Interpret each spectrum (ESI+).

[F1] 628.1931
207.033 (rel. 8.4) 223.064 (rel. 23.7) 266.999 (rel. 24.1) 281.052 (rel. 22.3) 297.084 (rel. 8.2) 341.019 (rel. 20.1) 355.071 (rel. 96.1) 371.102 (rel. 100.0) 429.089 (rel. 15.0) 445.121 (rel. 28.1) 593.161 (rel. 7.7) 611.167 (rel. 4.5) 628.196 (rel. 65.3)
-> Formula: undetermined. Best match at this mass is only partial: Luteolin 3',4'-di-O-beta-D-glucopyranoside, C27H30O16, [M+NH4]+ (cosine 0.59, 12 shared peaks). Retention 228 s.

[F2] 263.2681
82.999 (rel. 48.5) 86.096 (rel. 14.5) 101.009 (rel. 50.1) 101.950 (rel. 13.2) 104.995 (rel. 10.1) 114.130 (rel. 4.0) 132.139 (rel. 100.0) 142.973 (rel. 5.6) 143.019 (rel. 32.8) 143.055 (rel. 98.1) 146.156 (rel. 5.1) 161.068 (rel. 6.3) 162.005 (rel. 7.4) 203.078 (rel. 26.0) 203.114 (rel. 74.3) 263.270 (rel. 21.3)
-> The ion at 132.139 would be the monomer if this is a proton-bound dimer. Low-mass fragments fit 132.139 C7H18NO+. Formula: undetermined. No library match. Retention 508 s.

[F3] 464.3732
74.098 (rel. 68.8) [C4H12N+] 171.134 (rel. 3.7) 341.014 (rel. 5.2) 429.092 (rel. 9.0) 431.094 (rel. 7.7) 447.117 (rel. 21.7) 464.377 (rel. 100.0) [C28H50NO4+ precursor]
-> Ion formula probably C28H50NO4+. Class: Steroids and steroid derivatives. This scan alone may not settle the call. Retention 487 s.

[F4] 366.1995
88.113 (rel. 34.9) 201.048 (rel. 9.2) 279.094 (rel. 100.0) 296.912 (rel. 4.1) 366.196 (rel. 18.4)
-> Candidate ion formulas, none certain: C22H28N3S+ (77% of fragment height). Under C22H28N3S+: fragment formulas: 279.094 C17H15N2S+, 201.048 C11H9N2S+, 88.113 C5H14N+. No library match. Retention 470 s.

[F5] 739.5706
556.506 (rel. 19.9) 680.498 (rel. 37.2) [C37H72NNaO6P+ (C3H9N lost)] 739.571 (rel. 100.0) [C40H81N2NaO6P+ precursor]
-> Likely formula C40H81N2O6P ([M+Na]+, ion C40H81N2NaO6P+). Class: Sphingolipids. Retention 385 s.

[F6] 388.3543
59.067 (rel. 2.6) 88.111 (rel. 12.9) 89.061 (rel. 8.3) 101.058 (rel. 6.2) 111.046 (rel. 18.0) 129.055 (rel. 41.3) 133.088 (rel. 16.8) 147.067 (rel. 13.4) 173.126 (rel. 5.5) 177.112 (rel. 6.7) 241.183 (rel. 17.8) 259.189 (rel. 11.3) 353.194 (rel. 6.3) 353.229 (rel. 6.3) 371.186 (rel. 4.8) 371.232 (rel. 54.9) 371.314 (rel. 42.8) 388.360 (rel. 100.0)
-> Low-mass fragments fit 111.046 C6H7O2+, 89.061 C4H9O2+, 88.111 C5H14N+. Formula: undetermined. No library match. Retention 326 s.

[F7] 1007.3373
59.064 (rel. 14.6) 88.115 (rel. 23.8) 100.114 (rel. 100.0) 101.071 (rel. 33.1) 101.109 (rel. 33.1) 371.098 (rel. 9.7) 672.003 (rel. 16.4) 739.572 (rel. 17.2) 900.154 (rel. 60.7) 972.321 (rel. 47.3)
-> Low-mass fragments fit 101.109 C5H13N2+, 101.071 C4H9N2O+, 100.114 C6H14N+. Formula: undetermined. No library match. Retention 405 s.

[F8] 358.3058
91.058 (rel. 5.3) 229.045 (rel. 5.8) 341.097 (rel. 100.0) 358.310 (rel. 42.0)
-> Ion formula probably C22H41NNaO+. This ion alone may not settle the call. Much of the strong signal is not assigned to this ion. Retention 231 s.

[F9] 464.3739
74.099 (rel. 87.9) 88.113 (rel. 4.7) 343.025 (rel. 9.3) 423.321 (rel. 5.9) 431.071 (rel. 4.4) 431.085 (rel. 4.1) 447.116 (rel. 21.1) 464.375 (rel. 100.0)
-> Ion formula probably C28H50NO4+. This scan alone may not settle the call. Retention 420 s.

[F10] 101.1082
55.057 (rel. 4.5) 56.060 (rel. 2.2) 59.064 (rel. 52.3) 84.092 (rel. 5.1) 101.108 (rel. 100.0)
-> Ion formula probably C5H13N2+. Possibly formed in the source. Retention 219 s.

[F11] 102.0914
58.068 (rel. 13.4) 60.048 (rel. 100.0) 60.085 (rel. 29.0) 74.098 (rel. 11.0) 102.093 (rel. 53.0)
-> Ion formula probably C5H12NO+. Retention 441 s.

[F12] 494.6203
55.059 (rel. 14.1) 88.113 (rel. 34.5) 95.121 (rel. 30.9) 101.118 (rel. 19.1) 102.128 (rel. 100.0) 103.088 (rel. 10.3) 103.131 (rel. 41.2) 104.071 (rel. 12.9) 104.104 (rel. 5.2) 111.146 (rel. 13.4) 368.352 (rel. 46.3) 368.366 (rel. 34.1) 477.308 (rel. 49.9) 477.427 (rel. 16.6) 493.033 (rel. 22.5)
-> Low-mass fragments fit 104.071 C4H10NO2+, 103.088 C4H11N2O+, 102.128 C6H16N+, 88.113 C5H14N+. Formula: undetermined. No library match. Retention 320 s.

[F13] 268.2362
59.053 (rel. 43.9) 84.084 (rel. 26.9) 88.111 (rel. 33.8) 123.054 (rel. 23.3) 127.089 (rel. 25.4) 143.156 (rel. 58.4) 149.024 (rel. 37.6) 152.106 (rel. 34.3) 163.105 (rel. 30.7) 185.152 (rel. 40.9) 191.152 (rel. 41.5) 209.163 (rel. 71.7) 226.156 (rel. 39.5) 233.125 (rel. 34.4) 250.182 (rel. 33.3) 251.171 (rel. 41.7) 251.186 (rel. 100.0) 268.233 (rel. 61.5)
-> Neutral losses: C3H9N to 209.163. Low-mass fragments fit 143.156 C8H19N2+, 88.111 C5H14N+. Formula: undetermined. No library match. Retention 483 s.

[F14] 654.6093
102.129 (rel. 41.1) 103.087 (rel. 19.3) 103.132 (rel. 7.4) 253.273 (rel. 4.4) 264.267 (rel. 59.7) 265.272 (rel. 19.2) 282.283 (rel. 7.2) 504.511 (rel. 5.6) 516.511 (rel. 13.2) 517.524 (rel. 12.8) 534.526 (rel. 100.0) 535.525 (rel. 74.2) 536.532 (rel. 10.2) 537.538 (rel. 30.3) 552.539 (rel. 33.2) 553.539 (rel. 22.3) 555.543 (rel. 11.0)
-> Low-mass fragments fit 103.087 C4H11N2O+, 102.129 C6H16N+. Formula: undetermined. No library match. Retention 429 s.

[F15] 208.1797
66.035 (rel. 6.3) [C4H4N+ (C8H18N2 lost)] 88.115 (rel. 8.1) 107.052 (rel. 5.1) 107.064 (rel. 8.6) 124.088 (rel. 55.5) [C6H10N3+ (C6H12 lost)] 149.057 (rel. 15.5) 166.102 (rel. 17.5) 166.135 (rel. 75.8) [C9H16N3+ (C3H6 lost)] 191.133 (rel. 15.4) 208.181 (rel. 100.0) [C12H22N3+ precursor]
-> Likely formula C12H21N3 ([M+H]+, ion C12H22N3+). Retention 482 s.

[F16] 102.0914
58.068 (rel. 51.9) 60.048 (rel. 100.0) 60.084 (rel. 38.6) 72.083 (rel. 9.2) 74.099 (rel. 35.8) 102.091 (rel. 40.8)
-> Ion formula probably C5H12NO+. Retention 566 s.

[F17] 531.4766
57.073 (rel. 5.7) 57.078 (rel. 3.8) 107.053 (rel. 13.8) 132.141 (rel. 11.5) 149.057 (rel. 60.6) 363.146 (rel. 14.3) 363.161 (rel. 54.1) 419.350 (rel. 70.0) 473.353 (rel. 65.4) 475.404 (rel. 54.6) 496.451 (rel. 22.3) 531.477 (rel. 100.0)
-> Composition C35H63O3+; not identified further. This ion alone may not settle the call. Retention 490 s.

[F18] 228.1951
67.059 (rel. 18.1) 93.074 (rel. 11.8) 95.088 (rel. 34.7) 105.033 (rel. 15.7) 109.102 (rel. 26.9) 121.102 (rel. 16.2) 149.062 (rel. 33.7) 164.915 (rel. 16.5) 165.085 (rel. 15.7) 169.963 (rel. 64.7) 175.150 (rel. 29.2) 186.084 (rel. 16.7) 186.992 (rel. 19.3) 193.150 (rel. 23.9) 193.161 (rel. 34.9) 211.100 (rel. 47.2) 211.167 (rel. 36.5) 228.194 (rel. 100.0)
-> Likely formula C13H25NO2 ([M+H]+, ion C13H26NO2+). Retention 224 s.

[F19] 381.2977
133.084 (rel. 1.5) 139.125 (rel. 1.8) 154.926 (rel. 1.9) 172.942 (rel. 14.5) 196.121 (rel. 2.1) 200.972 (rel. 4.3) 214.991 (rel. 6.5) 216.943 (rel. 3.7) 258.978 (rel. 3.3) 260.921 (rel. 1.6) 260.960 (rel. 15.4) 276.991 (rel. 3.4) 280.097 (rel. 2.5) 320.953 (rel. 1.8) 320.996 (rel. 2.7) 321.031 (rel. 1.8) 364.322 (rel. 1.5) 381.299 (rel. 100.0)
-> Ion formula probably C21H42NaO4+. This ion alone may not settle the call. Retention 214 s.

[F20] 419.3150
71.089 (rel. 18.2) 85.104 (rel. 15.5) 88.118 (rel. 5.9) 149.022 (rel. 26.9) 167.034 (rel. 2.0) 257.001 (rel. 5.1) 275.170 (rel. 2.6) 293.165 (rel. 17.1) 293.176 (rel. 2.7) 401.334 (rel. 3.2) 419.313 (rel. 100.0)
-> Composition C26H43O4+; not identified further. This ion alone may not settle the call. Retention 417 s.

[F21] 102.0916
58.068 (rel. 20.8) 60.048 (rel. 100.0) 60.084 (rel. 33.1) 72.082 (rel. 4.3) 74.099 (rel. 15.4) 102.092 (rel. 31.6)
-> Ion formula probably C5H12NO+. Retention 485 s.

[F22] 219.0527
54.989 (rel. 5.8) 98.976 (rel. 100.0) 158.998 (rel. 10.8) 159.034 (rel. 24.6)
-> Reads as metal adduct ion. Retention 419 s.

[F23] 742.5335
120.966 (rel. 1.0) 164.008 (rel. 4.2) [C2H8NNaO4P+] 429.239 (rel. 0.9) [C20H39NaO6P+] 579.535 (rel. 8.1) 601.516 (rel. 11.4) [C37H70NaO4+ (C2H8NO4P lost)] 619.527 (rel. 0.6) [C37H72NaO5+ (C2H6NO3P lost)] 699.493 (rel. 11.2) [C37H73NaO8P+ (C2H5N lost)] 742.536 (rel. 100.0) [C39H78NNaO8P+ precursor]
-> A weak lead: PE 34:0, C39H78NO8P, [M+Na]+. Retention 443 s.

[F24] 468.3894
89.060 (rel. 7.8) 133.086 (rel. 13.5) 177.111 (rel. 9.9) 283.176 (rel. 59.7) [C12H27O7+ (C12H27N lost)] 451.360 (rel. 22.4) [C24H51O7+ (NH3 lost)] 468.388 (rel. 100.0) [C24H54NO7+ precursor]
-> Tentatively Hexaethylene glycol monododecyl ether, CCCCCCCCCCCCOCCOCCOCCOCCOCCOCCO or a related isomer (C24H50O7, [M+NH4]+). Class: Organooxygen compounds. Retention 498 s.
Structure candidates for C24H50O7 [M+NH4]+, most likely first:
  Hexaethylene glycol monododecyl ether, CCCCCCCCCCCCOCCOCCOCCOCCOCCOCCO, p=0.27
  CCCCCCCCCCC(C)OCCOCCOCCOCCOCCOCCO (in silico), p=0.04
  CCCCCCCC(CCCC)OCCOCCOCCOCCOCCOCCO, p=0.03
  none of these, p=0.66

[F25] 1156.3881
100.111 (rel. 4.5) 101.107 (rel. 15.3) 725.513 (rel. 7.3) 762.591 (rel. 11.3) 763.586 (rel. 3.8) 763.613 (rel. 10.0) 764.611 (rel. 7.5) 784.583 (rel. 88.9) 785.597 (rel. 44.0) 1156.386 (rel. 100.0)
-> Low-mass fragments fit 101.107 C5H13N2+, 100.111 C6H14N+. Formula: undetermined. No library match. Retention 458 s.

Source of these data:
Method: positive mode
Run type: standard
Material: lipid standards
Project: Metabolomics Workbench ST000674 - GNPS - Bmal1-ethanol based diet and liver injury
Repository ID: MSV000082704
